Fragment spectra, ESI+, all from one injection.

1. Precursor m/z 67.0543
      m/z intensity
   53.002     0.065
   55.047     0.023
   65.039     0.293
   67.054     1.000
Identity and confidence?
Ion formula probably C5H7+. Retention time: 632 s.

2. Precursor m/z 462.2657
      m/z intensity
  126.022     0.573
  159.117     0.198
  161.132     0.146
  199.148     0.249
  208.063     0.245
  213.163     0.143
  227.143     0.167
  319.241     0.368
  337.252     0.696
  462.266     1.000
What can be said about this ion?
Ion formula probably C26H40NO4S+. Confidence 0.64. Retention time: 632 s.
Peak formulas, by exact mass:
  126.022: C2H8NO3S+
  159.117: C12H15+
  161.132: C12H17+
  199.148: C15H19+
  208.063: C7H14NO4S+
  213.163: C16H21+
  227.143: C16H19O+
  319.241: C24H31+ (C2H9NO4S lost)
  337.252: C24H33O+ (C2H7NO3S lost)
  462.266: C26H40NO4S+ (precursor)

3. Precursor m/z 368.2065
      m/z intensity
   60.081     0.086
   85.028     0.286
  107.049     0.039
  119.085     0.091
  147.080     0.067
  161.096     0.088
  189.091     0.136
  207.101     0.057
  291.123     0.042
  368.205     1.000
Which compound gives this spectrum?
Ion C19H30NO6+, likely [M+H]+ of C19H29NO6; structure open. Class: Fatty Acyls. Confidence 0.86. Retention time: 633 s.
Peak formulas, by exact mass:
  60.081: C3H10N+
  85.028: C4H5O2+
  107.049: C7H7O+
  119.085: C9H11+
  147.080: C10H11O+
  161.096: C11H13O+
  189.091: C12H13O2+ (C7H17NO4 lost)
  207.101: C12H15O3+ (C7H15NO3 lost)
  291.123: C16H19O5+ (C3H11NO lost)
  368.205: C19H30NO6+ (precursor)

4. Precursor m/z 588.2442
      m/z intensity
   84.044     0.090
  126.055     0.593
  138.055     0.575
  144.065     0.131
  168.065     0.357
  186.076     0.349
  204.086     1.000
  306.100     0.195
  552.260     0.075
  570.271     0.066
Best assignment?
Low-mass fragments fit 168.065 C8H10NO3+, 144.065 C6H10NO3+, 138.055 C7H8NO2+, 126.055 C6H8NO2+, 84.044 C4H6NO+. Formula candidates: C27H42NO11S+ 0.16. Retention time: 634 s.

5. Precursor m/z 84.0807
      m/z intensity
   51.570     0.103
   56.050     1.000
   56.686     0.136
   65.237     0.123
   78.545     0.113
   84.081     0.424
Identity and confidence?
Ion C5H10N+, likely [M+H]+ of C5H9N; structure open. This scan alone may not settle the call. Confidence 0.89. Retention time: 635 s.
Ranked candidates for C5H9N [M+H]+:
  0.23 2-Methylbutyronitrile, CCC(C)C#N
  0.03 1-methyl-1-azaspiro[2.2]pentane, CN1CC12CC2
  0.74 something else
Peak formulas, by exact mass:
  56.050: C3H6N+ (C2H4 lost)
  84.081: C5H10N+ (precursor)

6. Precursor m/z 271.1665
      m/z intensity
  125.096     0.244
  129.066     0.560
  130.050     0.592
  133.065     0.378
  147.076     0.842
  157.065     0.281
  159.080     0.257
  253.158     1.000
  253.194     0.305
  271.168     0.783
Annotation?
Ion formula probably C18H23O2+. Confidence 0.80. Retention time: 635 s.
Peak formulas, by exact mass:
  125.096: C8H13O+ (C10H10O lost)
  133.065: C9H9O+ (C9H14O lost)
  157.065: C11H9O+ (C7H14O lost)
  159.080: C11H11O+ (C7H12O lost)
  253.158: C18H21O+ (H2O lost)
  271.168: C18H23O2+ (precursor)

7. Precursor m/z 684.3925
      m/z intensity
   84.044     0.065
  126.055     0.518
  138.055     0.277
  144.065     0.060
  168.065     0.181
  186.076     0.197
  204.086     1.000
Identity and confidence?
Ion formula probably C35H58NO12+. Confidence 0.78. Retention time: 636 s.
Peak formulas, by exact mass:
  84.044: C4H6NO+
  126.055: C6H8NO2+
  138.055: C7H8NO2+
  144.065: C6H10NO3+
  168.065: C8H10NO3+
  186.076: C8H12NO4+
  204.086: C8H14NO5+

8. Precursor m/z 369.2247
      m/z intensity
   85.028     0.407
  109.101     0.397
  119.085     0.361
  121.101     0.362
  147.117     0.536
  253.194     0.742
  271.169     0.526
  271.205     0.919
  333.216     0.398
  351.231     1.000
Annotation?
Ion formula probably C20H33O6+. The call may need more than this one scan. Confidence 0.55. Retention time: 637 s.
Peak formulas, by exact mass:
  85.028: C4H5O2+
  109.101: C8H13+
  119.085: C9H11+
  121.101: C9H13+
  147.117: C11H15+
  253.194: C19H25+ (CH8O6 lost)
  271.169: C18H23O2+ (C2H10O4 lost)
  271.205: C19H27O+ (CH6O5 lost)

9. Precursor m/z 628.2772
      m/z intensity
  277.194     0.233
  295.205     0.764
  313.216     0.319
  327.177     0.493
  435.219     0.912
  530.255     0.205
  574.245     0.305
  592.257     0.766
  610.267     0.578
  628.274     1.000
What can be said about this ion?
Ion formula probably C30H46NO11S+. Confidence 0.76. Retention time: 639 s.
Peak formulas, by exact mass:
  277.194: C21H25+
  295.205: C21H27O+
  313.216: C21H29O2+
  327.177: C21H27OS+
  435.219: C24H35O5S+ (C6H11NO6 lost)
  530.255: C29H40NO6S+ (CH6O5 lost)
  574.245: C30H40NO8S+ (3 H2O lost)
  592.257: C30H42NO9S+ (2 H2O lost)
  610.267: C30H44NO10S+ (H2O lost)
  628.274: C30H46NO11S+ (precursor)

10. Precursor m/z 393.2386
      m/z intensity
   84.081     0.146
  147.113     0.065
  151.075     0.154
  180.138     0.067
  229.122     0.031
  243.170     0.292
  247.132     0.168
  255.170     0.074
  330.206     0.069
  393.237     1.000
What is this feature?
Ion C21H33N2O5+, likely [M+H]+ of C21H32N2O5; structure open. Confidence 0.72. Retention time: 640 s.
Peak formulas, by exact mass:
  84.081: C5H10N+
  147.113: C6H15N2O2+
  151.075: C9H11O2+
  180.138: C11H18NO+
  229.122: C15H17O2+ (C6H16N2O3 lost)
  243.170: C12H23N2O3+ (C9H10O2 lost)
  247.132: C15H19O3+ (C6H14N2O2 lost)
  255.170: C13H23N2O3+ (C8H10O2 lost)
  330.206: C20H28NO3+ (CH5NO2 lost)
  393.237: C21H33N2O5+ (precursor)

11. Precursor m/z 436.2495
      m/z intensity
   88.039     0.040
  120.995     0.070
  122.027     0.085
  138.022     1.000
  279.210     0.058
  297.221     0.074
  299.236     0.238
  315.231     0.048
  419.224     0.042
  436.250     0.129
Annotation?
Ion C24H38NO4S+, likely [M+H]+ of C24H37NO4S; structure open. This scan alone may not settle the call. Confidence 0.70. Retention time: 641 s.
Ranked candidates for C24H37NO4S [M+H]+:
  0.18 CC(=O)C1C(SCC(N)C(=O)O)CC2C3CC=C4CC(O)CCC4(C)C3CCC21C
  0.82 something else
Peak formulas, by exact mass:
  88.039: C3H6NO2+
  120.995: C3H5O3S+
  122.027: C3H8NO2S+
  138.022: C3H8NO3S+
  279.210: C21H27+ (C3H11NO4S lost)
  297.221: C21H29O+ (C3H9NO3S lost)
  299.236: C21H31O+ (C3H7NO3S lost)
  315.231: C21H31O2+ (C3H7NO2S lost)
  419.224: C24H35O4S+ (NH3 lost)
  436.250: C24H38NO4S+ (precursor)

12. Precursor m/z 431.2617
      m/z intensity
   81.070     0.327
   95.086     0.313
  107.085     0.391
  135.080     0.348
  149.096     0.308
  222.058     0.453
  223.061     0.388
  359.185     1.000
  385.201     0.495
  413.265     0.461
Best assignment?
Low-mass fragments fit 149.096 C10H13O+, 135.080 C9H11O+, 107.085 C8H11+, 95.086 C7H11+, 81.070 C6H9+. Retention time: 641 s.

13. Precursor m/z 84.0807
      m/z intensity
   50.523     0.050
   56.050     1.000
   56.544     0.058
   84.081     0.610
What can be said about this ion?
Ion C5H10N+, likely [M+H]+ of C5H9N; structure open. This scan alone may not settle the call. Confidence 0.90. Retention time: 642 s.
Ranked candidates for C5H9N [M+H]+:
  0.31 Pentanenitrile, CCCCC#N
  0.05 2-Methylbutyronitrile, CCC(C)C#N
  0.03 1-methyl-1-azaspiro[2.2]pentane, CN1CC12CC2
  0.61 something else
Peak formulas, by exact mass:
  56.050: C3H6N+ (C2H4 lost)
  84.081: C5H10N+ (precursor)

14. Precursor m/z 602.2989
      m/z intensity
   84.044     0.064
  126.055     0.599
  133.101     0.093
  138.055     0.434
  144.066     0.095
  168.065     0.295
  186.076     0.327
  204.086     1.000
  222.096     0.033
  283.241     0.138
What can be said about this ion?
Ion formula probably C29H48NO10S+. Confidence 0.61. Retention time: 643 s.
Peak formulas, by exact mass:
  84.044: C4H6NO+
  126.055: C6H8NO2+
  133.101: C10H13+
  138.055: C7H8NO2+
  144.066: C6H10NO3+
  168.065: C8H10NO3+
  186.076: C8H12NO4+
  204.086: C8H14NO5+
  283.241: C21H31+

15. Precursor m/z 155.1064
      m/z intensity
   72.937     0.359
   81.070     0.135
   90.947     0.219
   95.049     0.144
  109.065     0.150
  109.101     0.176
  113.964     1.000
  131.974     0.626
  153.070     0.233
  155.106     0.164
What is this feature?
Ion C9H15O2+, likely [M+H]+ of C9H14O2; structure open. Retention time: 645 s.

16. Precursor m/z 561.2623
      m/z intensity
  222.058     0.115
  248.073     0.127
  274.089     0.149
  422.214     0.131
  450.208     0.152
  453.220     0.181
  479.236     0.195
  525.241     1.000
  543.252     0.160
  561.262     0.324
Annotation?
Ion formula probably C29H41N2O7S+. Confidence 0.64. Retention time: 646 s.
Peak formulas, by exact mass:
  222.058: C11H12NO2S+
  248.073: C13H14NO2S+
  274.089: C15H16NO2S+
  422.214: C26H32NO2S+ (C3H9NO5 lost)
  450.208: C27H32NO3S+ (C2H9NO4 lost)
  453.220: C26H33N2O3S+ (C3H8O4 lost)
  479.236: C28H35N2O3S+ (CH6O4 lost)
  525.241: C29H37N2O5S+ (2 H2O lost)
  543.252: C29H39N2O6S+ (H2O lost)
  561.262: C29H41N2O7S+ (precursor)

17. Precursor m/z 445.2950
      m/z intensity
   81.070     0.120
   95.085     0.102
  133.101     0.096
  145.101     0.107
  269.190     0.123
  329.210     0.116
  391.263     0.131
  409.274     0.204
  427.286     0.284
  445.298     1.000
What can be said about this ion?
Precursor loses H2O to 427.286, 2 H2O to 409.274, 3 H2O to 391.263. Low-mass fragments fit 145.101 C11H13+, 133.101 C10H13+, 95.085 C7H11+, 81.070 C6H9+. Retention time: 646 s.

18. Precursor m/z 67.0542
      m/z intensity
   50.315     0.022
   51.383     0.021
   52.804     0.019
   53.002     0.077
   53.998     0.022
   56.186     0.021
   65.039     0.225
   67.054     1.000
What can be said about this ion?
Ion formula C5H7+; adduct and structure open. This scan alone may not settle the call. Retention time: 648 s.

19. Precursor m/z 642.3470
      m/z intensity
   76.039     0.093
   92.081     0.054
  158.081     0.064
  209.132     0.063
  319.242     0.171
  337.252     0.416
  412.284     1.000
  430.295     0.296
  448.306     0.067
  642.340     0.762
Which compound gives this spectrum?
Low-mass fragments fit 158.081 C7H12NO3+, 76.039 C2H6NO2+. Retention time: 648 s.

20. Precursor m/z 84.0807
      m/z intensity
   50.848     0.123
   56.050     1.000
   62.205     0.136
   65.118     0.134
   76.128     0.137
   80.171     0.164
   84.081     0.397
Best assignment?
Ion formula C5H10N+; adduct and structure open. This scan alone may not settle the call. Confidence 0.98. Retention time: 649 s.
Ranked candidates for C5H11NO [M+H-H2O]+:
  0.08 Prolinol, OCC1CCCN1
  0.03 piperidin-4-ol, OC1CCNCC1
  0.89 something else
Peak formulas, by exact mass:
  56.050: C3H6N+ (C2H4 lost)
  84.081: C5H10N+ (precursor)

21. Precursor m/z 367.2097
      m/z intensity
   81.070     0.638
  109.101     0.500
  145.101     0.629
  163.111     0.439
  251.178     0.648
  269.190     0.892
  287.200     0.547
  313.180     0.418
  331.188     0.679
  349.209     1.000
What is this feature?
Precursor loses 2 H2O to 331.188. Low-mass fragments fit 145.101 C11H13+, 109.101 C8H13+, 81.070 C6H9+. Retention time: 651 s.

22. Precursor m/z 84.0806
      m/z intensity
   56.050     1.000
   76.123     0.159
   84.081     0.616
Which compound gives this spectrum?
Ion formula C5H10N+; adduct and structure open. This scan alone may not settle the call. Confidence 0.98. Retention time: 656 s.
Peak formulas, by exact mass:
  56.050: C3H6N+ (C2H4 lost)
  84.081: C5H10N+ (precursor)

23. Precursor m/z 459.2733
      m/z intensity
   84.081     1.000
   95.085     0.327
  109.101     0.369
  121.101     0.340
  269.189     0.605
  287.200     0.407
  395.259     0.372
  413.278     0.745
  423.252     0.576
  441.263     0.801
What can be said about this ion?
Precursor loses H2O to 441.263, 2 H2O to 423.252. Low-mass fragments fit 121.101 C9H13+, 109.101 C8H13+, 95.085 C7H11+, 84.081 C5H10N+. Commonly read as 84.081 (lysine or pipecolate immonium), though other structures fit. Retention time: 656 s.

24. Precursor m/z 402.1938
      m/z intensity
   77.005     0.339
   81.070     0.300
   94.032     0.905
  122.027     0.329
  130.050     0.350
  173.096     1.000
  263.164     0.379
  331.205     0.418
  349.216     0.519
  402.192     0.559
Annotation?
Ion formula probably C19H32NO6S+. Confidence 0.53. Retention time: 656 s.
Peak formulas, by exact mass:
  77.005: C2H5OS+
  81.070: C6H9+
  94.032: C2H8NOS+
  122.027: C3H8NO2S+
  130.050: C5H8NO3+
  173.096: C12H13O+
  263.164: C16H23O3+ (C3H9NO3S lost)
  402.192: C19H32NO6S+ (precursor)

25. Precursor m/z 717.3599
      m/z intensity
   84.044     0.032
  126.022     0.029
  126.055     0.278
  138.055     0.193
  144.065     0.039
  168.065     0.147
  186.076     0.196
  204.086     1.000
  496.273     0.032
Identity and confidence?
Low-mass fragments fit 168.065 C8H10NO3+, 138.055 C7H8NO2+, 126.055 C6H8NO2+. Retention time: 657 s.

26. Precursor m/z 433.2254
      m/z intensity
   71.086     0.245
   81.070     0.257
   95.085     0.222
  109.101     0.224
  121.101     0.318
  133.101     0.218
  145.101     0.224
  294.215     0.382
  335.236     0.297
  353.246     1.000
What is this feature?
Low-mass fragments fit 145.101 C11H13+, 133.101 C10H13+, 121.101 C9H13+, 109.101 C8H13+, 95.085 C7H11+, 81.070 C6H9+, 71.086 C5H11+. Retention time: 659 s.

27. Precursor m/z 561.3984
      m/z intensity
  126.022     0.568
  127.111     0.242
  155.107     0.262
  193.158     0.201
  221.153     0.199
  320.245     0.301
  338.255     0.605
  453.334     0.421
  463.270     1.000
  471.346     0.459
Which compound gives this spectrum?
Low-mass fragments fit 155.107 C9H15O2+, 127.111 C8H15O+. Retention time: 660 s.

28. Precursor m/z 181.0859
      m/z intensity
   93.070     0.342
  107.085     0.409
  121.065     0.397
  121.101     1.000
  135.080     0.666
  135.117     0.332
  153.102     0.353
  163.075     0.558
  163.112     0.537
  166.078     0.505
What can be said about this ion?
Precursor loses H2O to 163.075, CH2O2 to 135.080, C2H4O2 to 121.065, C2H2O3 to 107.085. Low-mass fragments fit 135.080 C9H11O+, 121.101 C9H13+, 121.065 C8H9O+, 107.085 C8H11+, 93.070 C7H9+. Retention time: 662 s.

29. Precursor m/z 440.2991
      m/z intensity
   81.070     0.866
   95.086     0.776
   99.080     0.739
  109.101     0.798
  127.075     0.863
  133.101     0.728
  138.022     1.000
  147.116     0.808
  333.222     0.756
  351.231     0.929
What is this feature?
Ion formula probably C24H42NO6+. This ion alone may not settle the call. Confidence 0.84. Retention time: 662 s.
Peak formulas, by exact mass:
  81.070: C6H9+
  95.086: C7H11+
  99.080: C6H11O+
  109.101: C8H13+
  127.075: C7H11O2+
  133.101: C10H13+
  147.116: C11H15+
  351.231: C24H31O2+ (H11NO4 lost)

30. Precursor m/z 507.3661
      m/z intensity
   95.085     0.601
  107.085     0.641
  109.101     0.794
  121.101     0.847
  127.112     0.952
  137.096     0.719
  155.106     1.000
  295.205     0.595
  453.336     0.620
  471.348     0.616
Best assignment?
Ion C30H51O6+, likely [M+H]+ of C30H50O6; structure open. Class: Prenol lipids. Confidence 0.80. Retention time: 662 s.
Peak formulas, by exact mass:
  95.085: C7H11+
  107.085: C8H11+
  109.101: C8H13+
  121.101: C9H13+
  127.112: C8H15O+
  137.096: C9H13O+
  155.106: C9H15O2+
  453.336: C30H45O3+ (3 H2O lost)

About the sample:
Organism: Homo sapiens
Sample: method: LC-MS/MS positive, data-dependent MS2 setting IE2; material: meconium
Title: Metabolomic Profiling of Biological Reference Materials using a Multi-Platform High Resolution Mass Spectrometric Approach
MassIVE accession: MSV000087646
